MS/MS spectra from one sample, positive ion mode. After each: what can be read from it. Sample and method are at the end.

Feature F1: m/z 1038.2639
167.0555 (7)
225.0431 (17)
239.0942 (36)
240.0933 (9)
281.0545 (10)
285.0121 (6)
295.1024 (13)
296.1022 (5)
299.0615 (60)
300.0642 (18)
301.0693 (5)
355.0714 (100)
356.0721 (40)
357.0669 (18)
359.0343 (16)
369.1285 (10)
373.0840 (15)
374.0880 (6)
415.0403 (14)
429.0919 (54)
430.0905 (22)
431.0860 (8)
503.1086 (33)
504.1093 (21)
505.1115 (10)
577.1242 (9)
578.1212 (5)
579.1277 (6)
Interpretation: Reads as siloxane background ion. Retention 417 s.

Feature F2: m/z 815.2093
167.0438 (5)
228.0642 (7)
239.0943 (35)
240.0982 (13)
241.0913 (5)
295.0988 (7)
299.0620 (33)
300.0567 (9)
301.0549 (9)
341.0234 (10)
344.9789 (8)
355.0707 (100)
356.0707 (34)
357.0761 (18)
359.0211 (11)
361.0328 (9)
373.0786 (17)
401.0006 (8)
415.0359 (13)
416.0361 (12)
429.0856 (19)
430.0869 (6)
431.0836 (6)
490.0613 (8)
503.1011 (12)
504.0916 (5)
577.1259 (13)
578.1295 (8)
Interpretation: Reads as siloxane background ion. A better scan would help confirm this. Retention 408 s.

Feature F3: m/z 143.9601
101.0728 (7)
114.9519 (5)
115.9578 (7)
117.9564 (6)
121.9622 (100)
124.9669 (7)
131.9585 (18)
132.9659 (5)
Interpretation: Reads as inorganic or metal-containing ion. A better scan would help confirm this. Retention 397 s.

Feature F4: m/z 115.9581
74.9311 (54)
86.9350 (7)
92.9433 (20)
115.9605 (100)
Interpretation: Reads as inorganic or metal-containing ion. A better scan would help confirm this. Retention 417 s.

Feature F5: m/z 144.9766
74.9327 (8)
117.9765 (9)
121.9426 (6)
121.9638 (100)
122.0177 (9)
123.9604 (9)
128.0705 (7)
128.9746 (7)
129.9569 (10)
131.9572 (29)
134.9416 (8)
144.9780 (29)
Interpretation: Reads as inorganic or metal-containing ion. A better scan would help confirm this. Retention 413 s.

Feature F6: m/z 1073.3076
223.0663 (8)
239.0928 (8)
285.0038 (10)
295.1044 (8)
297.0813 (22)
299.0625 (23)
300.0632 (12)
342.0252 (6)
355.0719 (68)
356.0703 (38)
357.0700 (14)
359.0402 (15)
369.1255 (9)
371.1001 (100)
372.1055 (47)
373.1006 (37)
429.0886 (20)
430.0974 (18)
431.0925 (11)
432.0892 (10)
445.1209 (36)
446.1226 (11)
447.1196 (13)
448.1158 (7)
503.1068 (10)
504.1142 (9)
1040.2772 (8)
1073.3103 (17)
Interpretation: Reads as siloxane background ion. A better scan would help confirm this. Retention 414 s.

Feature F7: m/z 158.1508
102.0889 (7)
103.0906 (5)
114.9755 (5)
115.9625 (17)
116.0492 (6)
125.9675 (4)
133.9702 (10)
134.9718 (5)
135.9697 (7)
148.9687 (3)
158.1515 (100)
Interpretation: Reads as inorganic or metal-containing ion. A better scan would help confirm this. Retention 404 s.

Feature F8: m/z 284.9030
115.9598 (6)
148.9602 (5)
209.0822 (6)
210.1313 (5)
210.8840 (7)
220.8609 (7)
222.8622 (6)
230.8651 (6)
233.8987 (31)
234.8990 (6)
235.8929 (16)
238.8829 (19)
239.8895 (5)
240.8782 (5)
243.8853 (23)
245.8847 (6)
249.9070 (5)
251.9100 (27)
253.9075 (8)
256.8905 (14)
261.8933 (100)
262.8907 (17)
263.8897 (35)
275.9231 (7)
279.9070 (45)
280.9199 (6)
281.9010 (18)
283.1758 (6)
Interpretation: Reads as inorganic or metal-containing ion. Retention 395 s.

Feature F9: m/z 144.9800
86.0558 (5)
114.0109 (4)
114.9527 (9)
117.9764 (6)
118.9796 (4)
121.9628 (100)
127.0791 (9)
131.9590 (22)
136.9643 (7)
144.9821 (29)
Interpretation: Tentative composition C2H7ClO3P+. A better scan would help confirm this. Some main peaks are unassigned, so the spectrum may be mixed. Retention 419 s.

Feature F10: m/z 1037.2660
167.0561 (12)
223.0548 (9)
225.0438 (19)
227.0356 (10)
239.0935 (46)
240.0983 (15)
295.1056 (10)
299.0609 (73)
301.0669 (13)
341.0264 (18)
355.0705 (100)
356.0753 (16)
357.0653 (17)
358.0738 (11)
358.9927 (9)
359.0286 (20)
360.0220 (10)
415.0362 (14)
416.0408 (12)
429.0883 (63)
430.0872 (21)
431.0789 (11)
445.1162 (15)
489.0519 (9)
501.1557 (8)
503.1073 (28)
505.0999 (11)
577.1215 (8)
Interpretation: Reads as siloxane background ion. A better scan would help confirm this. Retention 411 s.

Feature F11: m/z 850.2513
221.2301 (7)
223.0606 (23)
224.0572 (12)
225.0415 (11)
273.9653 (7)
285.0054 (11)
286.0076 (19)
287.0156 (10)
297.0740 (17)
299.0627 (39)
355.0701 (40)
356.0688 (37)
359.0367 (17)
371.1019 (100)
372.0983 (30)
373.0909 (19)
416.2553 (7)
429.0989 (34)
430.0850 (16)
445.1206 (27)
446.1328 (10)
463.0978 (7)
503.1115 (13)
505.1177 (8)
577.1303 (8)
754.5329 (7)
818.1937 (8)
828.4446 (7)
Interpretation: Reads as siloxane background ion. A better scan would help confirm this. Retention 409 s.

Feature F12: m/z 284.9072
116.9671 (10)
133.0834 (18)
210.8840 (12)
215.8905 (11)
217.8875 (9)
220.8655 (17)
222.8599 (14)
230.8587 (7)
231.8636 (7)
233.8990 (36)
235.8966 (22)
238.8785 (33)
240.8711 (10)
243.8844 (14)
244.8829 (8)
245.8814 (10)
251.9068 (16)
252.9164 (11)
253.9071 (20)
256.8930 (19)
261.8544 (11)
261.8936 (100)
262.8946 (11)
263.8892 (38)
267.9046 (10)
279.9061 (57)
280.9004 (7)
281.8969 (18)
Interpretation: Reads as inorganic or metal-containing ion. Retention 398 s.

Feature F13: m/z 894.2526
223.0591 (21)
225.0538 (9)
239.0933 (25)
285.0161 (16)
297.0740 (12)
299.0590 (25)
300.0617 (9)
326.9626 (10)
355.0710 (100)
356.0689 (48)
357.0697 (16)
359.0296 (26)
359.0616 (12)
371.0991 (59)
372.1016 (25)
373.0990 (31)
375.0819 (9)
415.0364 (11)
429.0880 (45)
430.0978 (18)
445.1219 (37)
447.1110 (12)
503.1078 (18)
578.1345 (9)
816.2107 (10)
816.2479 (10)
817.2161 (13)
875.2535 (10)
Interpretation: Reads as siloxane background ion. Retention 408 s.

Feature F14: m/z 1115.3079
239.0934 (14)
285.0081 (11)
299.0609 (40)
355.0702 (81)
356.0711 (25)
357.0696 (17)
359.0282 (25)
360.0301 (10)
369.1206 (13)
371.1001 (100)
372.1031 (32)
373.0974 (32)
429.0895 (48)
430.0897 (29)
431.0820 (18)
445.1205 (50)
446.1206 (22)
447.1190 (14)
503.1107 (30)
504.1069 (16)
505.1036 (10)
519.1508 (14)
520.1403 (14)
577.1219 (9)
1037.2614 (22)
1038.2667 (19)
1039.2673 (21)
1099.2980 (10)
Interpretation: Reads as siloxane background ion. A better scan would help confirm this. Retention 413 s.

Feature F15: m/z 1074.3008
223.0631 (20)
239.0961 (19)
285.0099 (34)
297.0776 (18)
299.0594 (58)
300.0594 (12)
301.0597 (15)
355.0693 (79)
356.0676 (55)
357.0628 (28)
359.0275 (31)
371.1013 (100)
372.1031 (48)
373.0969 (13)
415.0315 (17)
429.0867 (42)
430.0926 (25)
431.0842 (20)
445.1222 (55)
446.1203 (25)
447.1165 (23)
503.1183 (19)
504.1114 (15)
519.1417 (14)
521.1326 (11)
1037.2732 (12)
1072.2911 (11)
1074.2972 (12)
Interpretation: Reads as siloxane background ion. Retention 415 s.

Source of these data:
Acquired on: maXis
Sample metadata: run type: blank
Data set: DrugMetabolism
